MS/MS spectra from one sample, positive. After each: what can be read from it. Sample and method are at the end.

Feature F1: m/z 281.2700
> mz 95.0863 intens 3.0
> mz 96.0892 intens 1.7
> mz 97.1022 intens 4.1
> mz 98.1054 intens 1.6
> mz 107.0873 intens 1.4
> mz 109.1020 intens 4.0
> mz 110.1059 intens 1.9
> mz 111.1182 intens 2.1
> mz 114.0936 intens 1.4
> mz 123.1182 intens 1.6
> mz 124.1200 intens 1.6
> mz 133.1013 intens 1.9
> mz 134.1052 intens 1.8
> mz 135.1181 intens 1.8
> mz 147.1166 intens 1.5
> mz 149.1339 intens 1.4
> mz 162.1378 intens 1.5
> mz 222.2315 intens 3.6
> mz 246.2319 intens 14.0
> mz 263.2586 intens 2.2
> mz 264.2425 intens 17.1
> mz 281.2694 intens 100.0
Mass differences fit NH3 to 264.2425, H2O to 263.2586, H2O + NH3 to 246.2319. Eluted at 16.8 min.

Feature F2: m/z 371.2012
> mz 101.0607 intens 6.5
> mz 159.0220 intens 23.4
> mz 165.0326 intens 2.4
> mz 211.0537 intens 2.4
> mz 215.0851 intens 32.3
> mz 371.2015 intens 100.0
Likely metal adduct ion. Eluted at 18.7 min.

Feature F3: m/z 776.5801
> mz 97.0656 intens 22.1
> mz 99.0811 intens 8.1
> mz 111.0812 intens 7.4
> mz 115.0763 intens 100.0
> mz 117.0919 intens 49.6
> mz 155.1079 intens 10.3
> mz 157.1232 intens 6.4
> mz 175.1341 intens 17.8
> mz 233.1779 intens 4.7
Low-mass fragments fit 155.1079 C9H15O2+, 117.0919 C6H13O2+, 115.0763 C6H11O2+, 111.0812 C7H11O+, 99.0811 C6H11O+, 97.0656 C6H9O+. Eluted at 18.2 min.

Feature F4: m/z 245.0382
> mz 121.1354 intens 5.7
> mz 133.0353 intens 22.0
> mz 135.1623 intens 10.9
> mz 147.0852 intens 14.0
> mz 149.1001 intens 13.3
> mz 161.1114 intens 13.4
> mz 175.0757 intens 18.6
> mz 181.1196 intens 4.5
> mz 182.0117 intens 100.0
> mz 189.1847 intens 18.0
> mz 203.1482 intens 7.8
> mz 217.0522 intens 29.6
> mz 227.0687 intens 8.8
Ion formula probably C13H10O3P+. Another ion of the same compound would help confirm this. Some main peaks are unassigned, so the spectrum may be mixed. Eluted at 18.8 min.

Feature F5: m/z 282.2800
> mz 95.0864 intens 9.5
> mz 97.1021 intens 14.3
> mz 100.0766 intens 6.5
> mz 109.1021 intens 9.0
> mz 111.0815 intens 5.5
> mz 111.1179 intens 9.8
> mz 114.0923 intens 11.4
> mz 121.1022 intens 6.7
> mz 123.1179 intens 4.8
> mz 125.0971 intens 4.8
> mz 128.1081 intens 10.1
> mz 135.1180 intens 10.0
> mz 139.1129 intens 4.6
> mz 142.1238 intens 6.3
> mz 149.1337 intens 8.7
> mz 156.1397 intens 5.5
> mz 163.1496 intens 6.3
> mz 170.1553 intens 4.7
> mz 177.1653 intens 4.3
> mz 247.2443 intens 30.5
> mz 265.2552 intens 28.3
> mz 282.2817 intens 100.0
A weak lead: FA 18:1 amide, C18H35NO, [M+H]+. Eluted at 17.9 min.
Peaks: 95.0864 C7H11+ (C11H25NO lost) | 97.1021 C7H13+ (C11H23NO lost) | 100.0766 C5H10NO+ (C13H26 lost) | 109.1021 C8H13+ (C10H23NO lost) | 111.0815 C7H11O+ (C11H25N lost) | 111.1179 C8H15+ (C10H21NO lost) | 114.0923 C6H12NO+ (C12H24 lost) | 121.1022 C9H13+ (C9H23NO lost) | 123.1179 C9H15+ (C9H21NO lost) | 125.0971 C8H13O+ (C10H23N lost) | 128.1081 C7H14NO+ (C11H22 lost) | 135.1180 C10H15+ (C8H21NO lost) | 139.1129 C9H15O+ (C9H21N lost) | 142.1238 C8H16NO+ (C10H20 lost) | 149.1337 C11H17+ (C7H19NO lost) | 156.1397 C9H18NO+ (C9H18 lost) | 170.1553 C10H20NO+ (C8H16 lost) | 247.2443 C18H31+ (H2O + NH3 lost) | 265.2552 C18H33O+ (NH3 lost) | 282.2817 precursor

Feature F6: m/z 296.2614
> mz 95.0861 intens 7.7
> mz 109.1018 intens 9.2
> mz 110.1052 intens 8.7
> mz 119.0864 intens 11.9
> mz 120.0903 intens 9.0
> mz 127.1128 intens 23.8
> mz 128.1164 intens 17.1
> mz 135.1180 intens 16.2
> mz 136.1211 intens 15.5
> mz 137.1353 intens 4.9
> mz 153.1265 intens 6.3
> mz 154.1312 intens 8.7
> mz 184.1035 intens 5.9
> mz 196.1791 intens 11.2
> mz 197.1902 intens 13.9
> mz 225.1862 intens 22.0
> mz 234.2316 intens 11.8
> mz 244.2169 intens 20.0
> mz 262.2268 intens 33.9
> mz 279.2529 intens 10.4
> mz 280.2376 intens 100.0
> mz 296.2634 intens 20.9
Ion formula probably C18H34NO2+. Eluted at 17.9 min.

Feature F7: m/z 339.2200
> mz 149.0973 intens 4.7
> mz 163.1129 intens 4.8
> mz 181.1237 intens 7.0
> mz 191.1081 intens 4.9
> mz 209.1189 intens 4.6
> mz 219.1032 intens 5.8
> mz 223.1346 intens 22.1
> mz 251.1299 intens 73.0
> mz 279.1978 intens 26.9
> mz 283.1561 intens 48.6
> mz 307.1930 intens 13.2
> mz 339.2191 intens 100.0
Ion C19H31O5+, likely [M+H]+ of C19H30O5; structure open. Eluted at 17.0 min.
Peaks: 149.0973 C10H13O+ (C9H18O4 lost) | 163.1129 C11H15O+ (C8H16O4 lost) | 181.1237 C11H17O2+ (C8H14O3 lost) | 191.1081 C12H15O2+ (C7H16O3 lost) | 209.1189 C12H17O3+ (C7H14O2 lost) | 223.1346 C13H19O3+ (C6H12O2 lost) | 251.1299 C14H19O4+ (C5H12O lost) | 279.1978 C17H27O3+ (C2H4O2 lost) | 283.1561 C15H23O5+ (C4H8 lost) | 307.1930 C18H27O4+ (CH4O lost) | 339.2191 precursor

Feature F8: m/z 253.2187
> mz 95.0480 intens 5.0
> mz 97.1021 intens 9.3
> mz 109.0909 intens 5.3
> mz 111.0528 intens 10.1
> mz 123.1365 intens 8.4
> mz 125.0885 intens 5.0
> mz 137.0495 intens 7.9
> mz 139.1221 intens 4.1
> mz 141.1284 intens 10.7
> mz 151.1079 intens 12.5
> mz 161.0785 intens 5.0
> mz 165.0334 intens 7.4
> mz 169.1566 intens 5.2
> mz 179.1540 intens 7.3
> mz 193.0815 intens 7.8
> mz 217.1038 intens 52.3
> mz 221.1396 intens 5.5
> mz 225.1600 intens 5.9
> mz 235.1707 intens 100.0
Ion formula probably C16H29O2+. A better scan would help confirm this. Some main peaks are unassigned, so the spectrum may be mixed. Eluted at 17.3 min.

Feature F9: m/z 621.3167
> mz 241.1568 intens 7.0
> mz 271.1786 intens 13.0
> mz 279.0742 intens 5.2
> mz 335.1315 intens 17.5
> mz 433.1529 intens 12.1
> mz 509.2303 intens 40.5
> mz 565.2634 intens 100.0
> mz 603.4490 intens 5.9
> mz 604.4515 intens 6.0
Composition C33H51O7P2+; not identified further. A better scan would help confirm this. Eluted at 17.9 min.

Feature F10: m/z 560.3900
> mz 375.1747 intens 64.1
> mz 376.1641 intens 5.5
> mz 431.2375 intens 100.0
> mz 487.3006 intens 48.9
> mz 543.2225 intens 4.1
Formula candidates: C35H50N3O3+ (score 0.24, explains 50%). Eluted at 19.4 min.

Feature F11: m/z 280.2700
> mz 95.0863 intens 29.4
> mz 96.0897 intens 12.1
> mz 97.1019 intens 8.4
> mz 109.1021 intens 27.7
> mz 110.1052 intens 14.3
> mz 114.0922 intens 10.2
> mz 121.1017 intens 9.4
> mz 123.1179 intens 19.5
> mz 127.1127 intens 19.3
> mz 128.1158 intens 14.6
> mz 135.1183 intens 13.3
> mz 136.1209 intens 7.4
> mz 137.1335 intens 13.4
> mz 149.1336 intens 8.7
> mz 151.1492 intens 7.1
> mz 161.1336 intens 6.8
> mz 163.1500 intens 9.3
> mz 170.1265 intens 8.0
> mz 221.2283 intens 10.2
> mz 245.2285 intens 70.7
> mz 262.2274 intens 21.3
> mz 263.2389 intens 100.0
No confident match or formula. Eluted at 17.5 min.

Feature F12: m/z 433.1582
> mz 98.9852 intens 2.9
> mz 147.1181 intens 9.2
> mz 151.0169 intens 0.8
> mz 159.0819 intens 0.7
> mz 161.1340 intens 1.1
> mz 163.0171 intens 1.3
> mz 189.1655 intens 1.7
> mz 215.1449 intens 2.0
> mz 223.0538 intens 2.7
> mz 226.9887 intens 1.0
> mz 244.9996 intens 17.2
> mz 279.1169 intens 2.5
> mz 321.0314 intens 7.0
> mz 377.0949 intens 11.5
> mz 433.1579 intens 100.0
Mass differences fit C4H8 to 377.0949. Low-mass fragments fit 161.1340 C12H17+, 147.1181 C11H15+. Formula candidates: C19H31O7P2+ (score 0.35, explains 100%); C24H27NaO4P+ (score 0.09, explains 100%). Eluted at 17.5 min.

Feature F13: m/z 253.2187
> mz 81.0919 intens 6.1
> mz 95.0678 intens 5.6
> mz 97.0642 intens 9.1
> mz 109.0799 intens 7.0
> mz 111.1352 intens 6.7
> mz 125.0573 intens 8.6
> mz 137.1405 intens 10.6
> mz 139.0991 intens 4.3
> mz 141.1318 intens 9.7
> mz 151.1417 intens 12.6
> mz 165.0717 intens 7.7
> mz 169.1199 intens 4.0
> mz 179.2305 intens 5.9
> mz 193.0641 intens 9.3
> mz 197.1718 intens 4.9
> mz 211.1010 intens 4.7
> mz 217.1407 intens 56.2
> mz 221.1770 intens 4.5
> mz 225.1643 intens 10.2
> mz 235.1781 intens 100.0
Ion formula probably C16H29O2+. A better scan would help confirm this. Some main peaks are unassigned, so the spectrum may be mixed. Eluted at 17.3 min.

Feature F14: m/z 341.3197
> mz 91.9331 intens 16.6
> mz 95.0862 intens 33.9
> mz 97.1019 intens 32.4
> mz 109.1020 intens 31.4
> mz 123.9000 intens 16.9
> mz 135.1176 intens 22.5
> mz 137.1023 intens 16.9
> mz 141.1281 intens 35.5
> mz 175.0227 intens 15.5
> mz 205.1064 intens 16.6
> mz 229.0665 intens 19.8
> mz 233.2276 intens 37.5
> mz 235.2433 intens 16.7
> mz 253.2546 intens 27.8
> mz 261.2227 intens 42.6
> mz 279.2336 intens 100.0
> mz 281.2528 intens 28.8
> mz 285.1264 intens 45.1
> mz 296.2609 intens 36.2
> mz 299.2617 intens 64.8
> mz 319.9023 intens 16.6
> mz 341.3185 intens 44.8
Mass differences fit C2H7N to 296.2609. Low-mass fragments fit 135.1176 C10H15+, 109.1020 C8H13+, 97.1019 C7H13+, 95.0862 C7H11+. Eluted at 17.4 min.

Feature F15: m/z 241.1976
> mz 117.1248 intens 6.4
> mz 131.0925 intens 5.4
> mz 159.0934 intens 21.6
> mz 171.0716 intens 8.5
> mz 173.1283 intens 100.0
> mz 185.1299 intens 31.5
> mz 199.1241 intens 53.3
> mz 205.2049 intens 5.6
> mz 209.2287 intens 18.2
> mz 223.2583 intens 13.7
Composition C18H25+; not identified further. A better scan would help confirm this. Some main peaks are unassigned, so the spectrum may be mixed. Eluted at 18.0 min.

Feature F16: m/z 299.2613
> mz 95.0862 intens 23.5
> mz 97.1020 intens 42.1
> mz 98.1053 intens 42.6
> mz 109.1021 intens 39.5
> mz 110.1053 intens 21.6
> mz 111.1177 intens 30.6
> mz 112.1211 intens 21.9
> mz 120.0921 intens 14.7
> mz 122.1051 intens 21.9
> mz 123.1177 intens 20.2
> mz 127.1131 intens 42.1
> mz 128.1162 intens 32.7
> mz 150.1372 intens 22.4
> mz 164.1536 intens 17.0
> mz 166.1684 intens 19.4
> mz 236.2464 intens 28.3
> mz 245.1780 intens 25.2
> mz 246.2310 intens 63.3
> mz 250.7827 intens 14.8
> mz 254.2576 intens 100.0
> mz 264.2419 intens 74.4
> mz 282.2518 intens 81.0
Low-mass fragments fit 127.1131 C8H15O+, 97.1020 C7H13+, 95.0862 C7H11+. Eluted at 18.1 min.

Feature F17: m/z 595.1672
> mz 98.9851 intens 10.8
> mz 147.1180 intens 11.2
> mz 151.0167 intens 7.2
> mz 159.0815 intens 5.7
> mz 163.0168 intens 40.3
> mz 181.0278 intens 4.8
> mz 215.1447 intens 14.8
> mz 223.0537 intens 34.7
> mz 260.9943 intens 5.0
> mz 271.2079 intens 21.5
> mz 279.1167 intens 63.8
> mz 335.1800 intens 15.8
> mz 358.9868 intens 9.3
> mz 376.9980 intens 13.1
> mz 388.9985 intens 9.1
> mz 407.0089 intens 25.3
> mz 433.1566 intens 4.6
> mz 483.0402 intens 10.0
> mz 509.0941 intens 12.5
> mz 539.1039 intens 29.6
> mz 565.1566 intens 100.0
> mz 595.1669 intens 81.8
Mass differences fit CH2O to 565.1566, C4H8 to 539.1039. Low-mass fragments fit 147.1180 C11H15+. Formula candidates: C25H32NaO15+ (score 0.14, explains 94%). Eluted at 19.6 min.

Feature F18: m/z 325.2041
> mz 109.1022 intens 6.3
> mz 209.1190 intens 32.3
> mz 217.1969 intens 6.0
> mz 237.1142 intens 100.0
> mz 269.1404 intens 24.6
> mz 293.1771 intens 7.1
Ion formula probably C18H29O5+. The call may need more than this one scan. Eluted at 17.2 min.
Peaks: 109.1022 C8H13+ | 209.1190 C12H17O3+ (C6H12O2 lost) | 217.1969 C16H25+ (C2H4O5 lost) | 237.1142 C13H17O4+ (C5H12O lost) | 269.1404 C14H21O5+ (C4H8 lost) | 293.1771 C17H25O4+ (CH4O lost)

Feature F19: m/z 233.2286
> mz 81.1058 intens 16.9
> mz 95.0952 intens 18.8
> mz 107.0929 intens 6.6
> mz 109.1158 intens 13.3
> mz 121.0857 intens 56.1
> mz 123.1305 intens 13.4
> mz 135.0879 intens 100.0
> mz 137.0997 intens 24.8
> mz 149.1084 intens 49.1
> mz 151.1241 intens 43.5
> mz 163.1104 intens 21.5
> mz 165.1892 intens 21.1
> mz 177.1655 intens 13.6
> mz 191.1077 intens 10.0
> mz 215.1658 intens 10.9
Composition C17H29+; not identified further. A better scan would help confirm this. Some main peaks are unassigned, so the spectrum may be mixed. Eluted at 17.1 min.

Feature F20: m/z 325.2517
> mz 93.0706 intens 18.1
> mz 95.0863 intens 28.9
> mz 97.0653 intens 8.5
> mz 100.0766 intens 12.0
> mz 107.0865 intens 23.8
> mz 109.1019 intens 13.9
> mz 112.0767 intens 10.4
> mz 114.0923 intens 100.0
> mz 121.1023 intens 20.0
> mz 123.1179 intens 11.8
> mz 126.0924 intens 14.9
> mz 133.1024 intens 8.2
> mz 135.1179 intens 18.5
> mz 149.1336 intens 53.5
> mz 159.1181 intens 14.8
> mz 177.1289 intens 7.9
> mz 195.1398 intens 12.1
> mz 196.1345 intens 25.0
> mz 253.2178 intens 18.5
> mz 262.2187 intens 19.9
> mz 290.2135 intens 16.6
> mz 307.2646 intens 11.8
Ion formula probably C18H33N2O3+. A better scan would help confirm this. Eluted at 18.4 min.
Peaks: 93.0706 C7H9+ | 95.0863 C7H11+ | 97.0653 C6H9O+ | 100.0766 C5H10NO+ | 107.0865 C8H11+ | 109.1019 C8H13+ | 112.0767 C6H10NO+ | 114.0923 C6H12NO+ | 121.1023 C9H13+ | 123.1179 C9H15+ | 126.0924 C7H12NO+ (C11H21NO2 lost) | 133.1024 C10H13+ (C8H20N2O3 lost) | 135.1179 C10H15+ (C8H18N2O3 lost) | 149.1336 C11H17+ (C7H16N2O3 lost) | 159.1181 C12H15+ (C6H18N2O3 lost) | 177.1289 C12H17O+ (C6H16N2O2 lost) | 195.1398 C12H19O2+ (C6H14N2O lost) | 196.1345 C11H18NO2+ (C7H15NO lost) | 253.2178 C16H29O2+ (C2H4N2O lost) | 262.2187 C17H28NO+ (CH5NO2 lost) | 290.2135 C18H28NO2+ (H2O + NH3 lost)

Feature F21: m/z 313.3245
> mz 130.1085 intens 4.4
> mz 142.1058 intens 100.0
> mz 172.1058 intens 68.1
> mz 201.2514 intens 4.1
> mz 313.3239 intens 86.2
Composition C19H41N2O+; not identified further. A better scan would help confirm this. Some main peaks are unassigned, so the spectrum may be mixed. Eluted at 17.5 min.

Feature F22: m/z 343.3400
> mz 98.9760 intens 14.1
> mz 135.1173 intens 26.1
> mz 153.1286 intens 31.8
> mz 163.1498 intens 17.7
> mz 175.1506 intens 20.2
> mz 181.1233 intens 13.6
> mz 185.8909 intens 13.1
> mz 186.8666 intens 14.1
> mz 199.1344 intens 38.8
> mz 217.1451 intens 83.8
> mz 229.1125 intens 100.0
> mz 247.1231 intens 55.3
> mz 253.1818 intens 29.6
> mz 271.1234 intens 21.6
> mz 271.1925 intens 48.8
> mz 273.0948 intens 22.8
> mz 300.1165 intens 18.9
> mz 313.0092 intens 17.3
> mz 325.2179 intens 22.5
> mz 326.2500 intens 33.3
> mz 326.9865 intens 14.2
Low-mass fragments fit 135.1173 C10H15+. Eluted at 18.3 min.

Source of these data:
Organism or sample type: Mus musculus
Mass spectrometer: LTQ Orbitrap Velos
Preparation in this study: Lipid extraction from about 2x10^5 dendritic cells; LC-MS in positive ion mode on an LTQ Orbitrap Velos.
Run details: time: 0 h; treatment: untreated; method: lipidomics, positive mode, LTQ Orbitrap Velos; material: dendritic cells
Data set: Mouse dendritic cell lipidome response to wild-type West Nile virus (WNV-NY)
